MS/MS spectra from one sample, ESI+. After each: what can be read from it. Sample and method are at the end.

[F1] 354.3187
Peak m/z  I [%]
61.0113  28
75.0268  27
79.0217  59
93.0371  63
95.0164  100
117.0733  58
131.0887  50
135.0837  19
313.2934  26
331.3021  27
No confident match or formula. RT 8.5 min.

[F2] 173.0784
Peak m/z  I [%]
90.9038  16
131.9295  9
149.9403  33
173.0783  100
Reads as inorganic or metal-containing ion. RT 8.5 min.

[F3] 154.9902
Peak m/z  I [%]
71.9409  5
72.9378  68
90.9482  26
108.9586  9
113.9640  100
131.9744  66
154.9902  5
Reads as inorganic or metal-containing ion. RT 8.6 min.

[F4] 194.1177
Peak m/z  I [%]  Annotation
58.0659  20  C3H8N+
74.9711  2
107.0496  4  C7H7O+
135.0442  56  C8H7O2+
152.8516  3
194.1175  100  C11H16NO2+ precursor
Tentatively (4-carboxyphenyl)methyl-trimethylazanium, C[N+](C)(C)Cc1ccc(C(=O)O)cc1 (C11H16NO2, [M]+). RT 8.6 min.
Chance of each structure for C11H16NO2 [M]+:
(4-carboxyphenyl)methyl-trimethylazanium, C[N+](C)(C)Cc1ccc(C(=O)O)cc1 0.58
(3-carboxyphenyl)methyl-trimethylazanium, C[N+](C)(C)Cc1cccc(C(=O)O)c1 0.06
not listed 0.36

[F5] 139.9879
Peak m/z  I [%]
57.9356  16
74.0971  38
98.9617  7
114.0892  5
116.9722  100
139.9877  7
Reads as inorganic or metal-containing ion. This scan alone may not settle the call. RT 8.6 min.

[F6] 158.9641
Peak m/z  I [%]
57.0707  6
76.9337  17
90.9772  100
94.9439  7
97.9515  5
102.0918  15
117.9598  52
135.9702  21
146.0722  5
Reads as inorganic or metal-containing ion. RT 8.7 min.

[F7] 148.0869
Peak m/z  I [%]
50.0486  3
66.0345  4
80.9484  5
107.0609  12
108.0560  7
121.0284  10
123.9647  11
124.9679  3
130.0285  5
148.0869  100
Ion formula probably C8H10N3+. RT 8.7 min.

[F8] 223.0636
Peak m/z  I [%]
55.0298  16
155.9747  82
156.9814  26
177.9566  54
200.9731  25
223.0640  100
Reads as inorganic or metal-containing ion. This scan alone may not settle the call. RT 8.8 min.

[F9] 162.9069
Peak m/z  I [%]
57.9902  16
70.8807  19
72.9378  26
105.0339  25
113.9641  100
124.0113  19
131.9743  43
Reads as inorganic or metal-containing ion. RT 8.9 min.

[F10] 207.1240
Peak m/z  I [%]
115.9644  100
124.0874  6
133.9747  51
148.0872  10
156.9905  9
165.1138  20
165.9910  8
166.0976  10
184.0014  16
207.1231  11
Ion formula C10H15N4O+; adduct and structure open. This ion alone may not settle the call. Much of the strong signal is not assigned to this ion. RT 8.9 min.

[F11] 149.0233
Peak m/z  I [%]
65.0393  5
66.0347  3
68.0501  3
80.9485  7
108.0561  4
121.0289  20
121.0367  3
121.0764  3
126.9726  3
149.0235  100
Ion formula C8H5O3+; adduct and structure open. RT 9.0 min.

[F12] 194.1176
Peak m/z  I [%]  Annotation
58.0659  16  C3H8N+
107.0499  4  C7H7O+
135.0440  63  C8H7O2+
140.9230  4
194.1174  100  C11H16NO2+ precursor
Tentatively (4-carboxyphenyl)methyl-trimethylazanium, C[N+](C)(C)Cc1ccc(C(=O)O)cc1 (C11H16NO2, [M]+). RT 9.1 min.
Chance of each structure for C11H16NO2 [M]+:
(4-carboxyphenyl)methyl-trimethylazanium, C[N+](C)(C)Cc1ccc(C(=O)O)cc1 0.58
(3-carboxyphenyl)methyl-trimethylazanium, C[N+](C)(C)Cc1cccc(C(=O)O)c1 0.06
not listed 0.36

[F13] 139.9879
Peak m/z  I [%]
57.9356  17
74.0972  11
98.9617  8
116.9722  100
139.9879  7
Likely nickel adduct ion: NiC4H6N2+. RT 9.1 min.

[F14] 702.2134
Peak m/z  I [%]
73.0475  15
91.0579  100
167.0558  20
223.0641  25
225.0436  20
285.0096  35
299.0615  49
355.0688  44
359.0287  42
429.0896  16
Reads as siloxane background ion. RT 9.2 min.

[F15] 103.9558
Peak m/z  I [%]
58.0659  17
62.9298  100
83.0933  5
Reads as inorganic or metal-containing ion. This scan alone may not settle the call. RT 9.2 min.

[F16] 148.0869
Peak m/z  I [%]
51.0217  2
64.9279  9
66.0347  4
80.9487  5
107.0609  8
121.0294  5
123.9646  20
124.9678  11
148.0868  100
Ion formula probably C8H10N3+. RT 9.2 min.

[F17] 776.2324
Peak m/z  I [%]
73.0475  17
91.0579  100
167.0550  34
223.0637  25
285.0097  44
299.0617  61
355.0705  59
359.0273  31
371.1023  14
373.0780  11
Reads as siloxane background ion. RT 9.6 min.

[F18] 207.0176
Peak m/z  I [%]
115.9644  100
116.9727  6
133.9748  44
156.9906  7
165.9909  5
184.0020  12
Reads as inorganic or metal-containing ion. This scan alone may not settle the call. RT 9.6 min.

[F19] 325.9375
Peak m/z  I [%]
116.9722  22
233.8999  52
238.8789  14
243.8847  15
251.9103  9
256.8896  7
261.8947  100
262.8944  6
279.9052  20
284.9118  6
Reads as inorganic or metal-containing ion. RT 9.6 min.

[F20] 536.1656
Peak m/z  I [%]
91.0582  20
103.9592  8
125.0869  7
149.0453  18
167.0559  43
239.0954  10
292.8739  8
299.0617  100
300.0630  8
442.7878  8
Reads as siloxane background ion. RT 9.9 min.

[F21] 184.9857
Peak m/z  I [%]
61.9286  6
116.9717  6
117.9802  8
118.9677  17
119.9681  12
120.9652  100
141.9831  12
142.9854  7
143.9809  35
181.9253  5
Reads as inorganic or metal-containing ion. RT 10.0 min.

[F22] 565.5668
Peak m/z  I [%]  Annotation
99.0726  5
281.2951  30  C18H37N2+
282.2790  100  C18H36NO+
283.2827  12
299.3055  26  C18H39N2O+
309.3272  24  C20H41N2+
310.3102  97  C20H40NO+
311.3131  12
327.3376  19  C20H43N2O+
425.9615  6
[M+H]+ of C36H72N2O2; probably N-[2-(hexadecanoylamino)ethyl]octadecanamide, CCCCCCCCCCCCCCCCCC(=O)NCCNC(=O)CCCCCCCCCCCCCCC or a near isomer. Likely class: Fatty Acyls. RT 10.1 min.
Chance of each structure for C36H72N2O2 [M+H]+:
N-[2-(hexadecanoylamino)ethyl]octadecanamide, CCCCCCCCCCCCCCCCCC(=O)NCCNC(=O)CCCCCCCCCCCCCCC 0.73
not listed 0.27

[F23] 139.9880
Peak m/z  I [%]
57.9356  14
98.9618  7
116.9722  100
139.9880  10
Reads as inorganic or metal-containing ion. RT 11.1 min.

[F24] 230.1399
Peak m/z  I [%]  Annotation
55.4926  4
74.8059  5
119.3015  6
128.5163  5
148.0870  20  C8H10N3+
183.7085  5
189.1134  9  C10H13N4+
230.1402  100  C12H16N5+ precursor
Ion formula C12H16N5+; adduct and structure open. This scan alone may not settle the call. RT 11.7 min.

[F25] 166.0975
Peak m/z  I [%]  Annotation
84.0449  5  C4H6NO+
115.9644  24
116.9720  8
124.0872  100  C6H10N3+
125.0714  8  C6H9N2O+
125.9725  7
133.9745  12
148.0867  6  C8H10N3+
149.0712  6  C8H9N2O+
166.0974  40  C8H12N3O+ precursor
C8H12N3O+; most likely C8H11N3O as [M+H]+. No structure assigned. This scan alone may not settle the call. RT 11.7 min.

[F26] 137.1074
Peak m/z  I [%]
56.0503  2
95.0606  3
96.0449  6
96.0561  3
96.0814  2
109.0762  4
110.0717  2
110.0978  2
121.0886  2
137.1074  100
Ion formula probably C8H13N2+. RT 11.7 min.

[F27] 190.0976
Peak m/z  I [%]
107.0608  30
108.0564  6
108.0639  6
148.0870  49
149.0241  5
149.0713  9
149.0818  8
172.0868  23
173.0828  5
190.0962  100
Ranked ion formulas (unconfirmed): C10H12N3O+ (score 0.96, explains 59%). If right, neutral C10H11N3O, [M+H]+. If C10H12N3O+: main product ions: 172.0868 C10H10N3+, 149.0713 C8H9N2O+, 148.0870 C8H10N3+, 108.0564 C5H6N3+, 107.0608 C6H7N2+. Precursor loses H2O to 172.0868, C2H2O to 148.0870. RT 11.8 min.

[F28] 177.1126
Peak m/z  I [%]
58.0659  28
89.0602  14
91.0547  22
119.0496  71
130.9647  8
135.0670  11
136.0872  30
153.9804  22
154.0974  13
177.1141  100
Ion formula probably C9H13N4+. RT 11.8 min.

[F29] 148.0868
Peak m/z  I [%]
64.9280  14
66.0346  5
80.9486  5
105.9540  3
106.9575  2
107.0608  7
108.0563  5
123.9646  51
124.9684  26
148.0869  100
Ion formula probably C8H10N3+. RT 11.8 min.

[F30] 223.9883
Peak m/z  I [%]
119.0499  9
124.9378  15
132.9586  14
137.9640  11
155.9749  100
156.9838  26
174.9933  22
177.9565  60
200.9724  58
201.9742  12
Reads as inorganic or metal-containing ion. RT 11.8 min.

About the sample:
MS platform: Q Exactive
Method: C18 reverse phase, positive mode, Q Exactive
Run type: blank
Data set: ONR Primary - Stool and Plasma
Keywords: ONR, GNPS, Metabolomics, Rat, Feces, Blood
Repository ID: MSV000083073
